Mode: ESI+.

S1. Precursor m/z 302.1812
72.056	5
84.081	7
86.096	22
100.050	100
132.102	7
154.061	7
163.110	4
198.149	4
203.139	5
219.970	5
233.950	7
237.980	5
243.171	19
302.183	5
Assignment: Best ion formula, uncertain: C12H24N5O4+. Retention time: 1.8 min.

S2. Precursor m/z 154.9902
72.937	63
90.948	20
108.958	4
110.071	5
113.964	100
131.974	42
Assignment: Reads as inorganic or metal-containing ion. Retention time: 1.8 min.

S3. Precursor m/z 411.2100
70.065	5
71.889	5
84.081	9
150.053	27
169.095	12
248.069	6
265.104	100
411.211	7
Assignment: Ion C18H32N2NaO7+, likely [M+Na]+ of C18H32N2O7; structure open. Class: Carboxylic acids and derivatives. Another ion of the same compound would help confirm this. Retention time: 1.9 min.

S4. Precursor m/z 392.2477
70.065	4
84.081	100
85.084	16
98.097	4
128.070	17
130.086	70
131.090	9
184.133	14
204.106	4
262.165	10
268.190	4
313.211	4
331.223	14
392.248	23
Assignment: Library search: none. No confident formula. By mass alone: 130.086 C6H12NO2+, 128.070 C6H10NO2+, 84.081 C5H10N+. Commonly read as 84.081 (lysine or pipecolate immonium), though other structures fit. Retention time: 1.9 min.

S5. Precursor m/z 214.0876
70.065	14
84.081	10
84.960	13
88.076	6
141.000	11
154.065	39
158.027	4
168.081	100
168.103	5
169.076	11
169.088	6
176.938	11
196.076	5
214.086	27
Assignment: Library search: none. No confident formula. By mass alone: 88.076 C4H10NO+, 84.081 C5H10N+. Retention time: 1.9 min.

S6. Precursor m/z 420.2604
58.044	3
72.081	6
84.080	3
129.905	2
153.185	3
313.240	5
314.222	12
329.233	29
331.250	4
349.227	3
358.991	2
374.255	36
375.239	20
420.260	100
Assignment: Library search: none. No confident formula. Neutral losses: CH3NO to 375.239, CH2O2 to 374.255. By mass alone: 84.080 C5H10N+, 72.081 C4H10N+. Retention time: 1.9 min.

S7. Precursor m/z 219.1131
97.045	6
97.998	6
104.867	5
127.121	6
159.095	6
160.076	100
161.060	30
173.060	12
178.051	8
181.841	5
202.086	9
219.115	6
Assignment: Ion C12H15N2O2+, likely [M+H]+ of C12H14N2O2; structure open. Retention time: 1.9 min.
Chance of each structure for C12H14N2O2 [M+H]+: 2-(1H-indol-3-ylmethylamino)propanoic acid, CC(NCc1c[nH]c2ccccc12)C(=O)O, p=45% | N-Acetylserotonin, CC(=O)NCCc1c[nH]c2ccc(O)cc12, p=11% | none of these, p=44%

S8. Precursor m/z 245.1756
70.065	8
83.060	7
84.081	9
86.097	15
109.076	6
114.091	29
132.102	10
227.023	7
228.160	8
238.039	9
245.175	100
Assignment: Best ion formula, uncertain: C14H21N4+. A better scan would help confirm this. Retention time: 1.9 min.

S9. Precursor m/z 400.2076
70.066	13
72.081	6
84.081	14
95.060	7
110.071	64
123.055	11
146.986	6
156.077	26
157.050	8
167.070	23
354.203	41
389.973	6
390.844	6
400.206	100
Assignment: Best ion formula, uncertain: C18H30N3O7+. Another ion of the same compound would help confirm this. Retention time: 1.9 min.

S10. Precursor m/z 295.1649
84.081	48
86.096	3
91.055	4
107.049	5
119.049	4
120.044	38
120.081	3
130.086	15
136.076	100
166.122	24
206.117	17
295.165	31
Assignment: Ion C15H23N2O4+, likely [M+H]+ of C15H22N2O4; structure open. Class: Carboxylic acids and derivatives. Retention time: 1.9 min.
Chance of each structure for C15H22N2O4 [M+H]+: 2-(6-aminohexanoylamino)-3-(4-hydroxyphenyl)propanoic acid, NCCCCCC(=O)NC(Cc1ccc(O)cc1)C(=O)O, p=12% | none of these, p=88%

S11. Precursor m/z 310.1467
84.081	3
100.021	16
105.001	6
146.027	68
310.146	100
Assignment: Best ion formula, uncertain: C16H24NO3S+. A better scan would help confirm this. Retention time: 1.9 min.
Chance of each structure for C16H23NO3S [M+H]+: CCC(C)(C)c1ccc(OCC2NC(C(=O)O)CS2)cc1, p=25% | Cc1ccc(C(C)(C)C)c(OCC2NC(C(=O)O)CS2)c1, p=4% | none of these, p=71%

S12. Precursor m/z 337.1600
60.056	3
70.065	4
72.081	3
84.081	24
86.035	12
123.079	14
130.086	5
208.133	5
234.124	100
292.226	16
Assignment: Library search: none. No confident formula. By mass alone: 130.086 C6H12NO2+, 84.081 C5H10N+. Commonly read as 84.081 (lysine or pipecolate immonium), though other structures fit. Retention time: 1.9 min.

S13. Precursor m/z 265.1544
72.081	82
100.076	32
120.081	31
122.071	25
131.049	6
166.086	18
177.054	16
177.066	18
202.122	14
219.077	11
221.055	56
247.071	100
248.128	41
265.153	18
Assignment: Ion C14H21N2O3+, likely [M+H]+ of C14H20N2O3; structure open. Class: Carboxylic acids and derivatives. Retention time: 1.9 min.
Chance of each structure for C14H20N2O3 [M+H]+: Valylphenylalanine, CC(C)C(N)C(=O)NC(Cc1ccccc1)C(=O)O, p=14% | none of these, p=86%

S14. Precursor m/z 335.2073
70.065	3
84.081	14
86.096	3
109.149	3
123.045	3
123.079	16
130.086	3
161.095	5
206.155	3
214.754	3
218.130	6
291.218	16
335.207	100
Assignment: Ion C17H27N4O3+, likely [M+H]+ of C17H26N4O3; structure open. A better scan would help confirm this. Retention time: 1.9 min.

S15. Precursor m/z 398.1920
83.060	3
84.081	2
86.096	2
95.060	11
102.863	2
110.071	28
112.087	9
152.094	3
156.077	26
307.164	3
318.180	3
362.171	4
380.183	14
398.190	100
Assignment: Ion C18H28N3O7+, likely [M+H]+ of C18H27N3O7; structure open. A better scan would help confirm this. Retention time: 2.0 min.

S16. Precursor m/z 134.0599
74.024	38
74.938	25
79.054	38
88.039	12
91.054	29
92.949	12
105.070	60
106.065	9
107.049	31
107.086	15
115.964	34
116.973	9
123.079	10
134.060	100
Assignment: Best ion formula, uncertain: C8H8NO+. Retention time: 2.0 min.

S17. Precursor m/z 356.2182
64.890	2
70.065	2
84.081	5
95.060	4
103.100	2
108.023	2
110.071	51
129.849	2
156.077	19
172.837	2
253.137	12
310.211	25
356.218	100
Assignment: Best ion formula, uncertain: C17H30N3O5+. Class: Carboxylic acids and derivatives. A better scan would help confirm this. Retention time: 2.0 min.

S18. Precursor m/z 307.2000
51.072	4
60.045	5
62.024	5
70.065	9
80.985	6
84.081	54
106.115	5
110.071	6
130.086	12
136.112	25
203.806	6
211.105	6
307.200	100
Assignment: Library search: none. Ranked ion formulas (unconfirmed): C17H27N2O3+, score 0.39. By mass alone: 136.112 C9H14N+, 130.086 C6H12NO2+, 84.081 C5H10N+. Commonly read as 84.081 (lysine or pipecolate immonium), though other structures fit. Retention time: 2.0 min.

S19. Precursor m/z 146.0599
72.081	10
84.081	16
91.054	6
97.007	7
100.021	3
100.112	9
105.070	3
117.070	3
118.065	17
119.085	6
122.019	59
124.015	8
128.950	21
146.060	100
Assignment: The ion is C9H8NO+. A better scan would help confirm this. Retention time: 2.0 min.

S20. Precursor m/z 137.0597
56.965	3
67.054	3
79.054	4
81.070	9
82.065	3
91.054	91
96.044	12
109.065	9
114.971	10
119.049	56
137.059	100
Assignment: [M+H]+ of C8H8O2; best candidate, uncertain: Phenylacetic acid, O=C(O)Cc1ccccc1. Retention time: 2.0 min.
Chance of each structure for C8H8O2 [M+H]+: Phenylacetic acid, O=C(O)Cc1ccccc1, p=61% | 2'-Hydroxyacetophenone, CC(=O)c1ccccc1O, p=3% | none of these, p=36%

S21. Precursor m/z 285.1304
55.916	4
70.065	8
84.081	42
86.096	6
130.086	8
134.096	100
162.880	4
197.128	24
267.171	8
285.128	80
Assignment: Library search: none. No confident formula. By mass alone: 134.096 C9H12N+, 84.081 C5H10N+, 70.065 C4H8N+. Commonly read as 84.081 (lysine or pipecolate immonium), though other structures fit. Retention time: 2.0 min.

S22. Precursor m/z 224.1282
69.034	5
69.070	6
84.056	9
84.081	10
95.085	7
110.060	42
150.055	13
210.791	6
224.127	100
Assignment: Best ion formula, uncertain: C12H18NO3+. Retention time: 2.0 min.

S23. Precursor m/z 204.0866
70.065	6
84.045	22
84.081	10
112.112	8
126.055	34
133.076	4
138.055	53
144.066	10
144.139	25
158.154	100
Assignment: The ion is C8H14NO5+. Some main peaks are unassigned, so the spectrum may be mixed. Retention time: 2.0 min.

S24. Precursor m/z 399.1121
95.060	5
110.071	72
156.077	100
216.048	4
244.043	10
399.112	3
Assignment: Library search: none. Ranked ion formulas (unconfirmed): C19H19N4O4S+, score 0.29. By mass alone: 156.077 C6H10N3O2+, 110.071 C5H8N3+, 95.060 C5H7N2+. Commonly read as 110.071 (histidine immonium), though other structures fit. Retention time: 2.0 min.

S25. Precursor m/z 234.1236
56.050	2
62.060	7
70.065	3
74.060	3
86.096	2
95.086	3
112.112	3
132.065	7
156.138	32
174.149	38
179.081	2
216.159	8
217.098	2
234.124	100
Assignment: Best ion formula, uncertain: C12H16N3O2+. The call may need more than this one scan. Retention time: 2.0 min.

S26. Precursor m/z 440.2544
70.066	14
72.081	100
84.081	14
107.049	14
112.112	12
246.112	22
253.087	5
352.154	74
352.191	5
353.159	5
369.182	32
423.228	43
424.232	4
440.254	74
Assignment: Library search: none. Ranked ion formulas (unconfirmed): C25H34N3O4+, score 0.84; C20H39N3NaO4S+, score 0.16. Neutral losses: NH3 to 423.228. By mass alone: 107.049 C7H7O+, 72.081 C4H10N+, 70.066 C4H8N+. Retention time: 2.0 min.

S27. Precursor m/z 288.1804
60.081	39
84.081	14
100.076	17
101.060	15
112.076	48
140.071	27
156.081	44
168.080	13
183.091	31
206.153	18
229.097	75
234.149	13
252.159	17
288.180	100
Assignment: Ion C14H26NO5+, likely [M+H]+ of C14H25NO5; structure open. A better scan would help confirm this. Retention time: 2.1 min.

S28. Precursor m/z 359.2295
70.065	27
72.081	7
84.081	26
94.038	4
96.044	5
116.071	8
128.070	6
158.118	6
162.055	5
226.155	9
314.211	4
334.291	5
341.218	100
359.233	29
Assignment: Ion C16H31N4O5+, likely [M+H]+ of C16H30N4O5; structure open. A better scan would help confirm this. Retention time: 2.1 min.
Chance of each structure for C16H30N4O5 [M+H]+: Gln-Val-Leu, CC(C)CC(NC(=O)C(NC(=O)C(N)CCC(N)=O)C(C)C)C(=O)O, p=21% | Gln-Val-Ile, CCC(C)C(NC(=O)C(NC(=O)C(N)CCC(N)=O)C(C)C)C(=O)O, p=7% | none of these, p=72%

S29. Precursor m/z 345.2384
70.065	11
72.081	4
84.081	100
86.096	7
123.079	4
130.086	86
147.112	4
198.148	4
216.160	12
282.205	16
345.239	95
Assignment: Ion C17H33N2O5+, likely [M+H]+ of C17H32N2O5; structure open. Retention time: 2.1 min.
Chance of each structure for C17H32N2O5 [M+H]+: NCCCCC(NC(=O)CCCCCCCCCC(=O)O)C(=O)O (in silico), p=15% | none of these, p=85%

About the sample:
Species: Mus musculus
Acquired on: Q Exactive
Run details: material: stool; treatment: MV; strain: C57BL/6N; extract: methanol-water (1:1); latitude and longitude as deposited: 42.06 N, 87.67 W; method: C18 reverse phase, positive mode, Q Exactive; time: post stress; sleep: sleep deprivation
Study: ONR Primary - Stool
MassIVE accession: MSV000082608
